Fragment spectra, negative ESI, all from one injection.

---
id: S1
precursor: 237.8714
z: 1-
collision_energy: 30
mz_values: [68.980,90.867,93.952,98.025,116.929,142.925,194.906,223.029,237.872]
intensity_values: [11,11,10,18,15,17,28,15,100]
Reads as inorganic or metal-containing ion. (p = 0.80). Eluted at 184 s.

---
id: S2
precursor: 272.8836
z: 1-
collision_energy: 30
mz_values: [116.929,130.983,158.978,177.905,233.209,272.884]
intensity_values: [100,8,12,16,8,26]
Reads as inorganic or metal-containing ion. (p = 0.80). Eluted at 186 s.

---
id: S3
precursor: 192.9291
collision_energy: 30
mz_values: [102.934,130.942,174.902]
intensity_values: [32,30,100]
Reads as inorganic or metal-containing ion. (p = 0.80) The spectrum may be mixed. Eluted at 185 s.

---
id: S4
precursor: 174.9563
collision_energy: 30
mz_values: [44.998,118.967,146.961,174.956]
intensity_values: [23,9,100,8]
Reads as inorganic or metal-containing ion. This scan alone may not settle the call. (p = 0.78). Eluted at 184 s.

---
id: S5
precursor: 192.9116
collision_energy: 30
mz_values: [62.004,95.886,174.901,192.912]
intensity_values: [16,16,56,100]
Reads as inorganic or metal-containing ion. This scan alone may not settle the call. (p = 0.78). Eluted at 186 s.

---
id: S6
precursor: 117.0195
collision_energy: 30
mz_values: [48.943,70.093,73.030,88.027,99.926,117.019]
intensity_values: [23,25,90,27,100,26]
Likely formula C4H6O4 ([M-H]-, ion C4H5O4-). The spectrum may be mixed. Eluted at 185 s.

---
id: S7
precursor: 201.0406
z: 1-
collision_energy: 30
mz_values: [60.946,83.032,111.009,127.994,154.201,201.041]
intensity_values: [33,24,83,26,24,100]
Best ion formula, uncertain: C8H9O6-. Eluted at 184 s.

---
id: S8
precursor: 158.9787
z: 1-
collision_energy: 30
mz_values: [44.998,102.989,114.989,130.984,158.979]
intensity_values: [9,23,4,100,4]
Likely magnesium adduct ion: MgC3H3O6-. (p = 0.86). Eluted at 185 s.

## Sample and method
Instrument: Thermo Orbitrap Exploris 120
Study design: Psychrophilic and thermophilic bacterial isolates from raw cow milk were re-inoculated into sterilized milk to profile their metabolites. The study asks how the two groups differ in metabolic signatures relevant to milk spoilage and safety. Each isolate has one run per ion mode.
Material: sterilized milk culture
Strain: isolate ER1
Method: negative ion mode
Group: thermophile
Treatment: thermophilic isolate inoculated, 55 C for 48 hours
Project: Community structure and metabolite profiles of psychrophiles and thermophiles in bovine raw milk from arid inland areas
